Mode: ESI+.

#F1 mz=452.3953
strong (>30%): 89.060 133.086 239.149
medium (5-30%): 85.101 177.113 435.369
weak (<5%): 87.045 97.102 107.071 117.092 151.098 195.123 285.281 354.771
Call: [M+NH4]+ of C24H50O6; probably CCCCCCCCCCCCCCOCCOCCOCCOCCOCCO or a near isomer. Likely class: Organooxygen compounds. Retention time: 763 s.
Peak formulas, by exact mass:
  85.101 C6H13+
  239.149 C10H23O6+
  435.369 C24H51O6+
Possible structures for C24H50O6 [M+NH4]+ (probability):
  CCCCCCCCCCCCCCOCCOCCOCCOCCOCCO, p=0.73
  not listed, p=0.27

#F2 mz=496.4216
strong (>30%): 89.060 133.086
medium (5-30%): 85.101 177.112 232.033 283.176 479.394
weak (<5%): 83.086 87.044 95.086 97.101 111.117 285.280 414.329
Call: Tentatively 3,6,9,12,15,18-Hexaoxadotriacontan-1-ol, CCCCCCCCCCCCCCOCCOCCOCCOCCOCCOCCO or a related isomer (C26H54O7, [M+NH4]+). Likely class: Organooxygen compounds. Retention time: 751 s.
Peak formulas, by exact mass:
  85.101 C6H13+
  87.044 C4H7O2+
  97.101 C7H13+
  283.176 C12H27O7+
  479.394 C26H55O7+
Possible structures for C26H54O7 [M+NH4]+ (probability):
  3,6,9,12,15,18-Hexaoxadotriacontan-1-ol, CCCCCCCCCCCCCCOCCOCCOCCOCCOCCOCCO, p=0.35
  not listed, p=0.65

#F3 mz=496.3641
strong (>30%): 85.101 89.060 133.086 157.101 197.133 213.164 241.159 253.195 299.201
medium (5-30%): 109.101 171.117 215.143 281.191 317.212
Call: Likely formula C28H46O6 ([M+NH4]+, ion C28H50NO6+). A better scan would help confirm this. Retention time: 665 s.
Peak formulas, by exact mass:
  85.101 C6H13+
  109.101 C8H13+
  157.101 C12H13+
  171.117 C13H15+
  197.133 C15H17+
  213.164 C16H21+
  215.143 C15H19O+
  241.159 C17H21O+
  253.195 C19H25+

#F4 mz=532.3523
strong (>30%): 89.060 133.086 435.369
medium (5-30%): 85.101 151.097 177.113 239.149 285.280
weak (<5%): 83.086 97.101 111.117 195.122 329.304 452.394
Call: Tentatively CCCCCCCCCCCCCCOCCOCCOCCOCCOCCOS(=O)(=O)O or a related isomer (C24H50O9S, [M+NH4]+). Likely class: Organic sulfuric acids and derivatives. Retention time: 754 s.
Peak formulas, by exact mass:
  85.101 C6H13+
  89.060 C4H9O2+
  97.101 C7H13+
  133.086 C6H13O3+
  151.097 C6H15O4+
  177.113 C8H17O4+
  239.149 C10H23O6+
  285.280 C18H37O2+
  435.369 C24H51O6+
Possible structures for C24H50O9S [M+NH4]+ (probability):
  CCCCCCCCCCCCCCOCCOCCOCCOCCOCCOS(=O)(=O)O, p=0.58
  not listed, p=0.42

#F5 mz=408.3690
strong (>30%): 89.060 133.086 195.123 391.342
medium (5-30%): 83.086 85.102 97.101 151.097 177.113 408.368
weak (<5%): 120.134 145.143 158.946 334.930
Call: Tentatively 2-[2-[2-(2-tetradecoxyethoxy)ethoxy]ethoxy]ethanol, CCCCCCCCCCCCCCOCCOCCOCCOCCO or a related isomer (C22H46O5, [M+NH4]+). Likely class: Organooxygen compounds. Retention time: 757 s.
Peak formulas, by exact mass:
  83.086 C6H11+
  85.102 C6H13+
  97.101 C7H13+
  151.097 C6H15O4+
  195.123 C8H19O5+
  391.342 C22H47O5+
  408.368 C22H50NO5+ (precursor)
Possible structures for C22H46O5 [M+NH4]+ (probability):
  2-[2-[2-(2-tetradecoxyethoxy)ethoxy]ethoxy]ethanol, CCCCCCCCCCCCCCOCCOCCOCCOCCO, p=0.68
  not listed, p=0.32

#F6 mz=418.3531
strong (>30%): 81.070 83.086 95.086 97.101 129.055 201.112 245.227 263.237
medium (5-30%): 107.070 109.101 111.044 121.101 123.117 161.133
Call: Best ion formula, uncertain: C23H48NO5+. This ion alone may not settle the call. Retention time: 666 s.
Peak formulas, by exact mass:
  81.070 C6H9+
  83.086 C6H11+
  95.086 C7H11+
  97.101 C7H13+
  107.070 C4H11O3+
  109.101 C8H13+
  111.044 C6H7O2+
  121.101 C9H13+
  123.117 C9H15+
  129.055 C6H9O3+
  161.133 C12H17+
  201.112 C10H17O4+

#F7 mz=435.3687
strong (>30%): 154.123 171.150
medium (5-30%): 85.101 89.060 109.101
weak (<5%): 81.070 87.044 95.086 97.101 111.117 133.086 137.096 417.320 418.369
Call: Best ion formula, uncertain: C24H51O6+. Some main peaks are unassigned, so the spectrum may be mixed. Retention time: 680 s.

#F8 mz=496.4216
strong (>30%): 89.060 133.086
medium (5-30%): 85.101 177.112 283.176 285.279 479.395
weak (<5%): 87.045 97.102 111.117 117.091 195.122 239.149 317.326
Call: Tentatively 3,6,9,12,15,18-Hexaoxadotriacontan-1-ol, CCCCCCCCCCCCCCOCCOCCOCCOCCOCCOCCO or a related isomer (C26H54O7, [M+NH4]+). Likely class: Organooxygen compounds. Retention time: 780 s.
Peak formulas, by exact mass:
  85.101 C6H13+
  97.102 C7H13+
  117.091 C6H13O2+
  195.122 C8H19O5+
  283.176 C12H27O7+
  479.395 C26H55O7+
Possible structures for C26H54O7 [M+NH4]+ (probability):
  3,6,9,12,15,18-Hexaoxadotriacontan-1-ol, CCCCCCCCCCCCCCOCCOCCOCCOCCOCCOCCO, p=0.36
  not listed, p=0.64

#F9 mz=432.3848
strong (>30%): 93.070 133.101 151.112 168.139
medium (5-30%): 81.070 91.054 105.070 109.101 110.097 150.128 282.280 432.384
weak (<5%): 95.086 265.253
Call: Likely formula C28H49NO2 ([M+H]+, ion C28H50NO2+). Retention time: 689 s.
Peak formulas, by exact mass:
  81.070 C6H9+
  91.054 C7H7+
  93.070 C7H9+
  95.086 C7H11+
  105.070 C8H9+
  109.101 C8H13+
  110.097 C7H12N+
  133.101 C10H13+
  150.128 C10H16N+
  151.112 C10H15O+
  168.139 C10H18NO+
  265.253 C18H33O+
  282.280 C18H36NO+
  432.384 C28H50NO2+ (precursor)

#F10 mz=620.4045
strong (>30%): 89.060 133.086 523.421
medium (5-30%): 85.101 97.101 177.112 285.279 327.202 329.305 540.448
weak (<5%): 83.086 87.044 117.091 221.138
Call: Tentatively CCCCCCCCCCCCCCOCCOCCOCCOCCOCCOCCOCCOS(=O)(=O)O or a related isomer (C28H58O11S, [M+NH4]+). Likely class: Organic sulfuric acids and derivatives. Retention time: 769 s.
Peak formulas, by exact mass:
  83.086 C6H11+
  85.101 C6H13+
  89.060 C4H9O2+
  97.101 C7H13+
  133.086 C6H13O3+
  177.112 C8H17O4+
  285.279 C18H37O2+
  327.202 C14H31O8+
  329.305 C20H41O3+
  523.421 C28H59O8+
Possible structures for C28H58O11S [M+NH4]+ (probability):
  CCCCCCCCCCCCCCOCCOCCOCCOCCOCCOCCOCCOS(=O)(=O)O, p=0.42
  not listed, p=0.58

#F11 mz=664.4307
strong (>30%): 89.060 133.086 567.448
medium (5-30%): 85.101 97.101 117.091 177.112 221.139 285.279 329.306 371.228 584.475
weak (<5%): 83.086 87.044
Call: Tentatively CCCCCCCCCCCCCCOCCOCCOCCOCCOCCOCCOCCOCCOS(=O)(=O)O or a related isomer (C30H62O12S, [M+NH4]+). Likely class: Organic sulfuric acids and derivatives. Retention time: 785 s.
Peak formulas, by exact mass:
  83.086 C6H11+
  85.101 C6H13+
  87.044 C4H7O2+
  89.060 C4H9O2+
  97.101 C7H13+
  117.091 C6H13O2+
  133.086 C6H13O3+
  177.112 C8H17O4+
  221.139 C10H21O5+
  285.279 C18H37O2+
  329.306 C20H41O3+
  371.228 C16H35O9+
  567.448 C30H63O9+
Possible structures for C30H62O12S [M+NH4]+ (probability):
  CCCCCCCCCCCCCCOCCOCCOCCOCCOCCOCCOCCOCCOS(=O)(=O)O, p=0.40
  not listed, p=0.60

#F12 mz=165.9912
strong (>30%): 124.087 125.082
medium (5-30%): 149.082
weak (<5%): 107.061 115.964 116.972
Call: No formula scored well. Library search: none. Retention time: 750 s.

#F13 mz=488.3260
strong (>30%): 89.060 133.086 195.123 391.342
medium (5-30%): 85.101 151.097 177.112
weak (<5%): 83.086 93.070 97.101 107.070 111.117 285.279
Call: [M+NH4]+ of C22H46O8S; probably CCCCCCCCCCCCCCOCCOCCOCCOCCOS(=O)(=O)O or a near isomer. Likely class: Organic sulfuric acids and derivatives. Retention time: 756 s.
Peak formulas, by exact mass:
  85.101 C6H13+
  89.060 C4H9O2+
  107.070 C4H11O3+
  133.086 C6H13O3+
  151.097 C6H15O4+
  177.112 C8H17O4+
  195.123 C8H19O5+
  285.279 C18H37O2+
  391.342 C22H47O5+
Possible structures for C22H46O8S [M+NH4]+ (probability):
  CCCCCCCCCCCCCCOCCOCCOCCOCCOS(=O)(=O)O, p=0.74
  not listed, p=0.26

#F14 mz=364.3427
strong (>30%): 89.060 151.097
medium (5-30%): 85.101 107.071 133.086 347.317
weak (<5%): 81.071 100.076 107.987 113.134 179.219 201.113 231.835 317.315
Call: Tentatively 2-[2-(2-tetradecoxyethoxy)ethoxy]ethanol, CCCCCCCCCCCCCCOCCOCCOCCO or a related isomer (C20H42O4, [M+NH4]+). Likely class: Organooxygen compounds. Retention time: 729 s.
Peak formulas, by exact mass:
  85.101 C6H13+
  107.071 C4H11O3+
  151.097 C6H15O4+
  347.317 C20H43O4+
Possible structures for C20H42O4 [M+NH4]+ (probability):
  2-[2-(2-tetradecoxyethoxy)ethoxy]ethanol, CCCCCCCCCCCCCCOCCOCCOCCO, p=0.61
  not listed, p=0.39

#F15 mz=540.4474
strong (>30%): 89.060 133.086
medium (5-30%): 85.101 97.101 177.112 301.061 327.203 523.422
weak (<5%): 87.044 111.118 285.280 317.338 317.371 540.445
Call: Tentatively CCCCCCCCCCCCCCOCCOCCOCCOCCOCCOCCOCCO or a related isomer (C28H58O8, [M+NH4]+). Likely class: Organooxygen compounds. Retention time: 760 s.
Peak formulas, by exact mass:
  85.101 C6H13+
  87.044 C4H7O2+
  97.101 C7H13+
  111.118 C8H15+
  523.422 C28H59O8+
  540.445 C28H62NO8+ (precursor)
Possible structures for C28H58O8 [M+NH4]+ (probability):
  CCCCCCCCCCCCCCOCCOCCOCCOCCOCCOCCOCCO, p=0.32
  not listed, p=0.68

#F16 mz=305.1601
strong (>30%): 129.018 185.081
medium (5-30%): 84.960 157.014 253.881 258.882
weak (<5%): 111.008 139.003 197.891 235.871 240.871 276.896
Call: Tentatively 5-butoxy-3-butoxycarbonyl-3-hydroxy-5-oxopentanoic acid, CCCCOC(=O)CC(O)(CC(=O)O)C(=O)OCCCC or a related isomer (C14H24O7, [M+H]+). Likely class: Carboxylic acids and derivatives. Retention time: 792 s.
Peak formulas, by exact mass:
  129.018 C5H5O4+
  157.014 C6H5O5+
  185.081 C9H13O4+
Possible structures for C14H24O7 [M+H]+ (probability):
  5-butoxy-3-butoxycarbonyl-3-hydroxy-5-oxopentanoic acid, CCCCOC(=O)CC(O)(CC(=O)O)C(=O)OCCCC, p=0.19
  1,3-Dibutyl citrate, CCCCOC(=O)CC(O)(CC(=O)OCCCC)C(=O)O, p=0.19
  CCCCOC(=O)CC(O)(CC(=O)OCC)C(=O)OCC, p=0.03
  not listed, p=0.59

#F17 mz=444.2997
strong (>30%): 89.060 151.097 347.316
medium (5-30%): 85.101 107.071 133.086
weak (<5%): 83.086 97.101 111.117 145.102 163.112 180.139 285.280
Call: [M+NH4]+ of C20H42O7S; probably 2-[2-(2-tetradecoxyethoxy)ethoxy]ethyl hydrogen sulfate, CCCCCCCCCCCCCCOCCOCCOCCOS(=O)(=O)O or a near isomer. Likely class: Organic sulfuric acids and derivatives. Retention time: 711 s.
Peak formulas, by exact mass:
  85.101 C6H13+
  89.060 C4H9O2+
  107.071 C4H11O3+
  133.086 C6H13O3+
  151.097 C6H15O4+
  180.139 C11H18NO+
  347.316 C20H43O4+
Possible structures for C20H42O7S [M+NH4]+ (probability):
  2-[2-(2-tetradecoxyethoxy)ethoxy]ethyl hydrogen sulfate, CCCCCCCCCCCCCCOCCOCCOCCOS(=O)(=O)O, p=0.72
  not listed, p=0.28

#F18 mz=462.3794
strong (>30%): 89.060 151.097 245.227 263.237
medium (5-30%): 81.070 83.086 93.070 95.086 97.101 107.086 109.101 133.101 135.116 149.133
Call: Best ion formula, uncertain: C25H52NO6+. A better scan would help confirm this. Retention time: 667 s.
Peak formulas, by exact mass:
  81.070 C6H9+
  83.086 C6H11+
  93.070 C7H9+
  95.086 C7H11+
  97.101 C7H13+
  107.086 C8H11+
  109.101 C8H13+
  133.101 C10H13+
  135.116 C10H15+
  149.133 C11H17+
  151.097 C6H15O4+
  245.227 C18H29+

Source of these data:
Source given for the study: environmental samples
Instrument: Q Exactive
Preparation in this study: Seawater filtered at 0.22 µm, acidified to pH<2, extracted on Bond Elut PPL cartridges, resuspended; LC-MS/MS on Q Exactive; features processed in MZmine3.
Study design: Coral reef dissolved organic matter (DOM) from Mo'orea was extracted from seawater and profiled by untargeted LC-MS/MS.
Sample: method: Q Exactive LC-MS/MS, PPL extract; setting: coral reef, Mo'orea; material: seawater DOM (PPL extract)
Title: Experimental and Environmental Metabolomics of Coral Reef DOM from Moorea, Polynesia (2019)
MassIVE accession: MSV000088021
